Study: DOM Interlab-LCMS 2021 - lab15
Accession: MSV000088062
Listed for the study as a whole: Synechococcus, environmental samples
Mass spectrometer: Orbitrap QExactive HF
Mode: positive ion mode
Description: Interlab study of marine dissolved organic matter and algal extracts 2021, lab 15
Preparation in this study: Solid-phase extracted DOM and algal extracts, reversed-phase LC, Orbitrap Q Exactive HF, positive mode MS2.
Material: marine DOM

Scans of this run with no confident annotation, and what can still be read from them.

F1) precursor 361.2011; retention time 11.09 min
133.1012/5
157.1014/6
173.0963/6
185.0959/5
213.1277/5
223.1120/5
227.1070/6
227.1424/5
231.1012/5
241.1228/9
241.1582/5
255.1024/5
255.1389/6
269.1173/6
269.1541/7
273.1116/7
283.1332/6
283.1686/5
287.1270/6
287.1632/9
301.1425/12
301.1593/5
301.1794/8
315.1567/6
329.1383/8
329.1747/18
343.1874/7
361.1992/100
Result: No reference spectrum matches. Formula: undetermined. Low-mass fragments fit 157.1014 C12H13+, 133.1012 C10H13+.

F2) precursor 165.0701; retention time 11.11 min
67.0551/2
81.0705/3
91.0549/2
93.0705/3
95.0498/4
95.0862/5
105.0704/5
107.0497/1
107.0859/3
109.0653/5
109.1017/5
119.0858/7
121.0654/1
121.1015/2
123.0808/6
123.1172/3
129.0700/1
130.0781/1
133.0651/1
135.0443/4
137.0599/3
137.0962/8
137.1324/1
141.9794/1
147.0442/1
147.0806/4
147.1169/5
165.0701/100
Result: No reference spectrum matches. Formula: undetermined. Low-mass fragments fit 91.0549 C7H7+.

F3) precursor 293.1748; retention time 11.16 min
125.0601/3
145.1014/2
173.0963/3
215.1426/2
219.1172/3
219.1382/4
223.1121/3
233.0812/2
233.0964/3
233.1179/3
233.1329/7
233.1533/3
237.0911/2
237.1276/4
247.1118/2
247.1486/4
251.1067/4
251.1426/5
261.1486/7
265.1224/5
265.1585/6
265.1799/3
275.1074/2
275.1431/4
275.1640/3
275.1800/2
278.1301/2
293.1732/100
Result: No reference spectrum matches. Formula: undetermined. Losses from the precursor: H2O to 275.1640, CO to 265.1799, CH4O to 261.1486, C2H4O2 to 233.1533. Low-mass fragments fit 145.1014 C11H13+, 125.0601 C7H9O2+.

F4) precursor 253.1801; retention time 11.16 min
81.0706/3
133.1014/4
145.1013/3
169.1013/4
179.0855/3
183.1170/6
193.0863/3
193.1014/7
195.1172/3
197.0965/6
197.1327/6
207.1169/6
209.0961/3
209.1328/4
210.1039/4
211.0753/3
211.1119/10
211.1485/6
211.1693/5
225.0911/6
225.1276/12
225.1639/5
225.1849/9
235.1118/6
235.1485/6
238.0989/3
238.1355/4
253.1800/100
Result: Ion formula C15H25O3+; adduct and structure open.

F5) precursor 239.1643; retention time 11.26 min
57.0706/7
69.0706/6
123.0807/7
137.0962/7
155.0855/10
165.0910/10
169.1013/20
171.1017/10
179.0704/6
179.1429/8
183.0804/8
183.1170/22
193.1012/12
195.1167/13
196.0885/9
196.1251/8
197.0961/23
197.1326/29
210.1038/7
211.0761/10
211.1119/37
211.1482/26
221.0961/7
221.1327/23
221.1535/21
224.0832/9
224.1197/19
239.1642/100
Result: Ion formula probably C14H23O3+.

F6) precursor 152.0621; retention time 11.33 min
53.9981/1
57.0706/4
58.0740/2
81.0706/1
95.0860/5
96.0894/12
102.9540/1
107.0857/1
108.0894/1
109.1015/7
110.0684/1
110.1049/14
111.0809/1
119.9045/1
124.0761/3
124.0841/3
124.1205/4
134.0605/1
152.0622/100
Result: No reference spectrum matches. Formula: undetermined.

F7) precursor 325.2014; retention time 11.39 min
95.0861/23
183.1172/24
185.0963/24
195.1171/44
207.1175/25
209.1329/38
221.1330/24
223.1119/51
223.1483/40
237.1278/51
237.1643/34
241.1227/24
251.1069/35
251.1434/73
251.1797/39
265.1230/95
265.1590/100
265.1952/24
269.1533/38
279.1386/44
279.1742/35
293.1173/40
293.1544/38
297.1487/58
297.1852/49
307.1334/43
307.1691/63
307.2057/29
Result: Likely calcium adduct ion: CaC13H32N3O2Na+.

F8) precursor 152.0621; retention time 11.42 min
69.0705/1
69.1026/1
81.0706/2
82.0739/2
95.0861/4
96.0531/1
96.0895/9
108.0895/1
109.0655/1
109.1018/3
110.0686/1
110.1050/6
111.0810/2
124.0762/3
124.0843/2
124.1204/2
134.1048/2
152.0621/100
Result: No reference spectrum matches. Formula: undetermined.

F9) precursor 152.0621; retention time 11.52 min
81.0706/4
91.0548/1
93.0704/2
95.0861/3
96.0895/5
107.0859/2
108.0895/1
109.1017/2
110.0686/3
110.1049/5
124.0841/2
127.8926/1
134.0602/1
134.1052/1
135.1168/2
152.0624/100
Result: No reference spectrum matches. Formula: undetermined. Low-mass fragments fit 91.0548 C7H7+.

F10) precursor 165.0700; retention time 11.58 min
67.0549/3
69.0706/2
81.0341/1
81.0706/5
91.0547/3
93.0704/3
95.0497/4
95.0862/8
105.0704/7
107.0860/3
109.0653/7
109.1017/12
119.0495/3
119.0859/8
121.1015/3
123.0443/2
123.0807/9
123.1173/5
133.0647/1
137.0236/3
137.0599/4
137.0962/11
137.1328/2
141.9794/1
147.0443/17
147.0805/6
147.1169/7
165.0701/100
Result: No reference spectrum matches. Formula: undetermined. Low-mass fragments fit 69.0706 C5H9+.

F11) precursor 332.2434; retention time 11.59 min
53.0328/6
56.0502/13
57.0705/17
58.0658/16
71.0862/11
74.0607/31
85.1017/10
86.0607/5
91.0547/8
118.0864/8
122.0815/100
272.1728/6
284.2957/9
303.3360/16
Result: A weak lead: CAR 10:0;O, C17H33NO5, [M+H]+. This spectrum alone may not be enough to confirm it.
Peak assignments: 56.0502 C3H6N+; 57.0705 C4H9+; 58.0658 C3H8N+; 71.0862 C5H11+; 74.0607 C3H8NO+; 85.1017 C6H13+; 86.0607 C4H8NO+; 91.0547 C7H7+; 118.0864 C5H12NO2+; 122.0815 C4H12NO3+

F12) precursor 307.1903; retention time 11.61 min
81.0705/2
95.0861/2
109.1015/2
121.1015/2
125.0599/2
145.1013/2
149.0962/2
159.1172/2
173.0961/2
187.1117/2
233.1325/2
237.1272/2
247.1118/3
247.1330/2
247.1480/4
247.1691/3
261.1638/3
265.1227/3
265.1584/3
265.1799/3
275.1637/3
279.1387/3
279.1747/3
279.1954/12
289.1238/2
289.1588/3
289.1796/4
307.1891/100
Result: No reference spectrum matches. Formula: undetermined. Losses from the precursor: H2O to 289.1796, CO to 279.1954, C2H2O to 265.1799, C2H4O2 to 247.1691. Low-mass fragments fit 159.1172 C12H15+, 145.1013 C11H13+, 125.0599 C7H9O2+, 121.1015 C9H13+, 109.1015 C8H13+, 95.0861 C7H11+, 81.0705 C6H9+.

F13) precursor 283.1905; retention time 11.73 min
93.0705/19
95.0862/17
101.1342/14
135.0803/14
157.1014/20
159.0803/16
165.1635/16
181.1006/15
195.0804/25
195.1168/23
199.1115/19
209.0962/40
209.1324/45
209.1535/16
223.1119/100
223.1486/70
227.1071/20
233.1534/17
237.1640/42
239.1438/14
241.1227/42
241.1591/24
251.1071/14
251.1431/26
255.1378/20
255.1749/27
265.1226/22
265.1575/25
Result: Ion formula probably C16H27O4+. This spectrum alone may not be enough to confirm it.

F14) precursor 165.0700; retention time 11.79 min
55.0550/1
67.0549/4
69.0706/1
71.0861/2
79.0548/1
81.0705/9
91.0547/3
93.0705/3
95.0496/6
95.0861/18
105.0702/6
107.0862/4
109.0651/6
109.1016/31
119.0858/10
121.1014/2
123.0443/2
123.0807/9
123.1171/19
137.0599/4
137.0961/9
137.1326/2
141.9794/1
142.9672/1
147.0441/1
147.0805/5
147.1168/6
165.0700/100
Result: Ion formula C13H9+; adduct and structure open. Possibly formed in the source.

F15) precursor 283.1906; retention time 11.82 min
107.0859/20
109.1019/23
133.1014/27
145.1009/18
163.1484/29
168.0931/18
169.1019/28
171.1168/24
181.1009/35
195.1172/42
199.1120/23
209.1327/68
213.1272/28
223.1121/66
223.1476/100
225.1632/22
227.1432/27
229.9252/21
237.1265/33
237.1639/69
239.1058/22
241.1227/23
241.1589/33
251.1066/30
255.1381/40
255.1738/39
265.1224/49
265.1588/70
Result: Ion formula probably C16H27O4+. Another ion of the same compound would help confirm this.
